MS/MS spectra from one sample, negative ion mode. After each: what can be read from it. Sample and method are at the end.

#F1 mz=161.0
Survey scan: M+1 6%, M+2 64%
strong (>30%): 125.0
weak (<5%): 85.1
Ion formula probably C6H3Cl2O-. A better scan would help confirm this. RT 47.2 min. Collision energy 35.

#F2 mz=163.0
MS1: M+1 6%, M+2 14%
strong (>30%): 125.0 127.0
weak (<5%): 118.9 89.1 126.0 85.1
Ion formula probably C6H3Cl2O-. What was isolated is the M+2 isotope of that ion. RT 47.2 min. Collision energy 35.

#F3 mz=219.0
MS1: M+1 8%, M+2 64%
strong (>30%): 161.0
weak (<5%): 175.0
Ion formula probably C8H5Cl2O3-. A better scan would help confirm this. RT 47.2 min. Collision energy 35.

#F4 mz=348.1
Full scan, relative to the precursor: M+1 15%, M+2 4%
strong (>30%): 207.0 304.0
Tentatively Ampicillin, CC1(C)SC2C(NC(=O)C(N)c3ccccc3)C(=O)N2C1C(=O)O or a related isomer (C16H19N3O4S, [M-H]-). A better scan would help confirm this. (p = 0.68). RT 47.1 min. Collision energy 35.
Structure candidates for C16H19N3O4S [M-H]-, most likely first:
- 68% Ampicillin, CC1(C)SC2C(NC(=O)C(N)c3ccccc3)C(=O)N2C1C(=O)O
- 3% Penicillin T, CC1(C)SC2C(NC(=O)Cc3ccc(N)cc3)C(=O)N2C1C(=O)O
- 29% something else

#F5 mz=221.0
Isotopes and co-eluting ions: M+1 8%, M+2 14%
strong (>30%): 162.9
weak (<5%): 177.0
Ion formula C8H5Cl2O3-; adduct and structure open. What was isolated is the M+2 isotope of that ion. RT 47.2 min. Collision energy 35.

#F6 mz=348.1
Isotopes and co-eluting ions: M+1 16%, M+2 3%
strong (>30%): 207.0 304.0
Tentatively Ampicillin, CC1(C)SC2C(NC(=O)C(N)c3ccccc3)C(=O)N2C1C(=O)O or a related isomer (C16H19N3O4S, [M-H]-). A better scan would help confirm this. (p = 0.68). RT 47.2 min. Collision energy 35.
Structure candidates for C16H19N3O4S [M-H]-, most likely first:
- 68% Ampicillin, CC1(C)SC2C(NC(=O)C(N)c3ccccc3)C(=O)N2C1C(=O)O
- 3% Penicillin T, CC1(C)SC2C(NC(=O)Cc3ccc(N)cc3)C(=O)N2C1C(=O)O
- 29% something else

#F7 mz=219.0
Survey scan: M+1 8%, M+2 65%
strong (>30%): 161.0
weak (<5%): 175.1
Ion formula C8H5Cl2O3-; adduct and structure open. A better scan would help confirm this. RT 47.2 min. Collision energy 35.

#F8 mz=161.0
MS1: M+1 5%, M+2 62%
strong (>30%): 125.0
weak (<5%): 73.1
Ion formula probably C6H3Cl2O-. A better scan would help confirm this. RT 47.2 min. Collision energy 35.

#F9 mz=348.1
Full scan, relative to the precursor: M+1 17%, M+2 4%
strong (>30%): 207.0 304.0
Tentatively Ampicillin, CC1(C)SC2C(NC(=O)C(N)c3ccccc3)C(=O)N2C1C(=O)O or a related isomer (C16H19N3O4S, [M-H]-). A better scan would help confirm this. (p = 0.68). RT 47.2 min. Collision energy 35.
Structure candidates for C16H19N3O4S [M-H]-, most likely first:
- 68% Ampicillin, CC1(C)SC2C(NC(=O)C(N)c3ccccc3)C(=O)N2C1C(=O)O
- 3% Penicillin T, CC1(C)SC2C(NC(=O)Cc3ccc(N)cc3)C(=O)N2C1C(=O)O
- 29% something else

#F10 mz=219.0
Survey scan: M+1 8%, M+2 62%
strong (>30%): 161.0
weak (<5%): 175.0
Ion formula probably C8H5Cl2O3-. RT 47.2 min. Collision energy 35.

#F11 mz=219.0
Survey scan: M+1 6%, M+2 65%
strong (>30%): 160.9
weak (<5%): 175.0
Ion formula C8H5Cl2O3-; adduct and structure open. A better scan would help confirm this. RT 47.2 min. Collision energy 35.

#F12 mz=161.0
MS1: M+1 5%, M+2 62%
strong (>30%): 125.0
Ion formula probably C6H3Cl2O-. A better scan would help confirm this. RT 47.2 min. Collision energy 35.

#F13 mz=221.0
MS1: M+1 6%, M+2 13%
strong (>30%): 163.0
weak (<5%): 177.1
Ion formula C8H5Cl2O3-; adduct and structure open. What was isolated is the M+2 isotope of that ion. RT 47.2 min. Collision energy 35.

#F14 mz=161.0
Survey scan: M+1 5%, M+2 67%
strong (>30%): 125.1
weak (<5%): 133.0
Ion formula probably C6H3Cl2O-. A better scan would help confirm this. RT 47.2 min. Collision energy 35.

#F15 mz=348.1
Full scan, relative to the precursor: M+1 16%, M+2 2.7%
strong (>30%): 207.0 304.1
Tentatively Ampicillin, CC1(C)SC2C(NC(=O)C(N)c3ccccc3)C(=O)N2C1C(=O)O or a related isomer (C16H19N3O4S, [M-H]-). A better scan would help confirm this. (p = 0.68). RT 47.2 min. Collision energy 35.
Structure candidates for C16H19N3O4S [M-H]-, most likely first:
- 68% Ampicillin, CC1(C)SC2C(NC(=O)C(N)c3ccccc3)C(=O)N2C1C(=O)O
- 3% Penicillin T, CC1(C)SC2C(NC(=O)Cc3ccc(N)cc3)C(=O)N2C1C(=O)O
- 29% something else

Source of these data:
Listed for the study as a whole: Jatropha curcas, blank sample
Mass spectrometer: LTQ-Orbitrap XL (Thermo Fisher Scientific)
Sample metadata: isolate: KDRI2022_SE15_JC0001; organism: Jatropha curcas; tissue: fruit
Study: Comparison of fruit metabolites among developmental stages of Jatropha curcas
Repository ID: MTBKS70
